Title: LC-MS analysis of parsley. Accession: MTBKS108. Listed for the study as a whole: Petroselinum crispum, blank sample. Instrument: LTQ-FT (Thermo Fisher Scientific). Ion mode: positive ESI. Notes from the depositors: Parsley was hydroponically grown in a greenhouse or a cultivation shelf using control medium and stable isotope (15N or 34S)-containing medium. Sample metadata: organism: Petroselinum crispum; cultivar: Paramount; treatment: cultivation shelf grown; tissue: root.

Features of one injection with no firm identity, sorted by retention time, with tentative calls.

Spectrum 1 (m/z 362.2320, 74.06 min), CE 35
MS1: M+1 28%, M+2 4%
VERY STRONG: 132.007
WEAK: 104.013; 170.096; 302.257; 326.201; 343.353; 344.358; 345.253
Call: Formula candidates: C21H32NO4+ (score 0.80, explains 61%). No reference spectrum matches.

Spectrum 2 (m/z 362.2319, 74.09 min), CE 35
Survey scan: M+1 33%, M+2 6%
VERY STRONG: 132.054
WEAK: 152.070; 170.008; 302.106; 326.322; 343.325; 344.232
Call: Ion formula probably C21H32NO4+. Much of the strong signal is not assigned to this ion.

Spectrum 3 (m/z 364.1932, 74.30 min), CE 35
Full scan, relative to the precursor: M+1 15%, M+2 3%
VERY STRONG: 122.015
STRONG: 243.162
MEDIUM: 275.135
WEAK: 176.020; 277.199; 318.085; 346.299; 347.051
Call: Formula candidates: C20H30NO3S+ (score 0.71, explains 79%). If right, neutral C20H29NO3S, [M+H]+. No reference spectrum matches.

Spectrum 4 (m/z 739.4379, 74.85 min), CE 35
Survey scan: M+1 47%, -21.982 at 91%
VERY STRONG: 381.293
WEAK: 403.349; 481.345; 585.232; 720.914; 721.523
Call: Formula: undetermined. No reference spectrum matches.

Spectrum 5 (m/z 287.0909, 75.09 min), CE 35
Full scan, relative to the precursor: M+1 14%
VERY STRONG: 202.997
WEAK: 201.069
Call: Ion formula probably C16H15O5+. A better scan would help confirm this.
Ranked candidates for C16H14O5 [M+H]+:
- Oxypeucedanin, CC1(C)OC1COc1c2ccoc2cc2oc(=O)ccc12: 21%
- Pabulenol, C=C(C)C(O)COc1c2ccoc2cc2oc(=O)ccc12: 3%
- none of these: 76%

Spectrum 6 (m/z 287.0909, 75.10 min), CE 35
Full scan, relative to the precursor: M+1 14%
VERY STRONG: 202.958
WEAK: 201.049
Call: Ion formula probably C16H15O5+. A better scan would help confirm this. Much of the strong signal is not assigned to this ion.

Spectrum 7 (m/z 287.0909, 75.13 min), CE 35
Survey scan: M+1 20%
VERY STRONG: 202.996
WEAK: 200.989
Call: Ion formula probably C16H15O5+. A better scan would help confirm this.

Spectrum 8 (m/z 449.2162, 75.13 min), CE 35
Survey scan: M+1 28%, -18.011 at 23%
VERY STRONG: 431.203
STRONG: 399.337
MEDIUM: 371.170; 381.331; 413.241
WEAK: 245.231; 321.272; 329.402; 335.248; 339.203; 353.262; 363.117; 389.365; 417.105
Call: Neutral losses: HCl to 413.241, C6H6 to 371.170. Formula: undetermined. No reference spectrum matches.

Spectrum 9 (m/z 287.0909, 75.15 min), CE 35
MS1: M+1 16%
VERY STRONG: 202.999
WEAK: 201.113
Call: Ion formula probably C16H15O5+. A better scan would help confirm this.

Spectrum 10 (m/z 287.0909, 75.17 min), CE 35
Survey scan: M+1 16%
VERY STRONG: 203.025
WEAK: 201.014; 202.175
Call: Ion formula probably C16H15O5+. A better scan would help confirm this. Much of the strong signal is not assigned to this ion.

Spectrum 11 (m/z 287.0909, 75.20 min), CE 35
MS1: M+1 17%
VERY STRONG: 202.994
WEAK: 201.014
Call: Ion formula probably C16H15O5+. A better scan would help confirm this. Much of the strong signal is not assigned to this ion.

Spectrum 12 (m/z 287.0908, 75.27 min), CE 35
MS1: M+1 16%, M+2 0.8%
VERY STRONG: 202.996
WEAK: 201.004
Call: Ion formula probably C16H15O5+. A better scan would help confirm this.

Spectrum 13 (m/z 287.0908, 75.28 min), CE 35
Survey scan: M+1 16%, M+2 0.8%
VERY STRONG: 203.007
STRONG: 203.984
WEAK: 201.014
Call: Ion formula probably C16H15O5+. A better scan would help confirm this. Much of the strong signal is not assigned to this ion.

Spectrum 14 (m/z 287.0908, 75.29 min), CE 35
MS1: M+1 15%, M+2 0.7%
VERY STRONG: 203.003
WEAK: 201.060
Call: Ion formula probably C16H15O5+. A better scan would help confirm this. Much of the strong signal is not assigned to this ion.

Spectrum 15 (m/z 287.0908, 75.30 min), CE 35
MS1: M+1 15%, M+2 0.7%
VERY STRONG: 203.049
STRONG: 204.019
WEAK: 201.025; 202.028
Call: Ion formula probably C16H15O5+. A better scan would help confirm this.
Ranked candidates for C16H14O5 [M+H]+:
- Oxypeucedanin, CC1(C)OC1COc1c2ccoc2cc2oc(=O)ccc12: 21%
- Heraclenin, CC1(C)OC1COc1c2occc2cc2ccc(=O)oc12: 4%
- none of these: 75%

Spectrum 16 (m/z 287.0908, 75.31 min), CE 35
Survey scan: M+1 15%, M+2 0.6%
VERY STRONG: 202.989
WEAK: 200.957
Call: Ion formula probably C16H15O5+. A better scan would help confirm this. Much of the strong signal is not assigned to this ion.

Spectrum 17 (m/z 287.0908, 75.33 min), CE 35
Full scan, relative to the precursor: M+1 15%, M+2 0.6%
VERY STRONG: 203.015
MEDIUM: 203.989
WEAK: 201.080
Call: Ion formula probably C16H15O5+. A better scan would help confirm this.

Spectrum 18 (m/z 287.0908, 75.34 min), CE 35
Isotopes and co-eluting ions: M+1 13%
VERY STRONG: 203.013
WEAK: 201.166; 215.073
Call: Ion formula probably C16H15O5+. A better scan would help confirm this.
Ranked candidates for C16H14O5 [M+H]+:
- Oxypeucedanin, CC1(C)OC1COc1c2ccoc2cc2oc(=O)ccc12: 21%
- Heraclenin, CC1(C)OC1COc1c2occc2cc2ccc(=O)oc12: 4%
- none of these: 75%

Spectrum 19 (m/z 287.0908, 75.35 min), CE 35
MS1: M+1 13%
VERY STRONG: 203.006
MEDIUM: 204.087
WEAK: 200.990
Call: Ion formula probably C16H15O5+. A better scan would help confirm this. Much of the strong signal is not assigned to this ion.

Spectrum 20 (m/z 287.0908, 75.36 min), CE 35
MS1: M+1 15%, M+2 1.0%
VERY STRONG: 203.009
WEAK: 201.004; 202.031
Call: Ion formula probably C16H15O5+. A better scan would help confirm this. Much of the strong signal is not assigned to this ion.

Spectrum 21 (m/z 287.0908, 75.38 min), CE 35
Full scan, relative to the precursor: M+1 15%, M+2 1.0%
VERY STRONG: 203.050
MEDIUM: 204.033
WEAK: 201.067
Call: Ion formula probably C16H15O5+. A better scan would help confirm this.
Ranked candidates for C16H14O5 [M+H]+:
- Oxypeucedanin, CC1(C)OC1COc1c2ccoc2cc2oc(=O)ccc12: 21%
- Heraclenin, CC1(C)OC1COc1c2occc2cc2ccc(=O)oc12: 4%
- none of these: 75%

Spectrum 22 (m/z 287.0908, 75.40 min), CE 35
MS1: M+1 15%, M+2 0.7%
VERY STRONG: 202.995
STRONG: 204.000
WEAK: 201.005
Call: Ion formula probably C16H15O5+. A better scan would help confirm this. Much of the strong signal is not assigned to this ion.

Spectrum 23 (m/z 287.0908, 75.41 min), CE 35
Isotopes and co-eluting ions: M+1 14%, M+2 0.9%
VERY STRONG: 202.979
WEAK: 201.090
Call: Ion formula probably C16H15O5+. A better scan would help confirm this. Much of the strong signal is not assigned to this ion.

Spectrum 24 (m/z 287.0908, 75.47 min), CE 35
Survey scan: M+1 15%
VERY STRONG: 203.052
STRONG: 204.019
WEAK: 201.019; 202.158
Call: Ion formula probably C16H15O5+. A better scan would help confirm this. Much of the strong signal is not assigned to this ion.

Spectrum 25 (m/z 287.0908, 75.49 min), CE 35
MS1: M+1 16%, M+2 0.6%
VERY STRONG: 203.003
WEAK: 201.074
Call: Ion formula probably C16H15O5+. A better scan would help confirm this. Much of the strong signal is not assigned to this ion.

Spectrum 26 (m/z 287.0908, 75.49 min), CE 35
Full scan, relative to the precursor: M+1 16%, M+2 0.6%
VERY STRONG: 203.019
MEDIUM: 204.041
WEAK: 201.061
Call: Ion formula probably C16H15O5+. A better scan would help confirm this. Much of the strong signal is not assigned to this ion.

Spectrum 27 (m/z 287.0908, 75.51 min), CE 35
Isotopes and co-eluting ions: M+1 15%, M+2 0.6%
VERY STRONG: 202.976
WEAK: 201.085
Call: Ion formula probably C16H15O5+. A better scan would help confirm this. Much of the strong signal is not assigned to this ion.

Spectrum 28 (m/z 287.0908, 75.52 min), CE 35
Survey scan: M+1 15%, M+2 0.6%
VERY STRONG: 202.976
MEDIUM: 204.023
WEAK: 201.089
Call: Ion formula probably C16H15O5+. A better scan would help confirm this. Much of the strong signal is not assigned to this ion.

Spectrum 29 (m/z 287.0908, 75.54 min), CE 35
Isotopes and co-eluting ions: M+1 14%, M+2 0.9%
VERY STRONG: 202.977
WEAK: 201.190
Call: Ion formula probably C16H15O5+. A better scan would help confirm this. Much of the strong signal is not assigned to this ion.
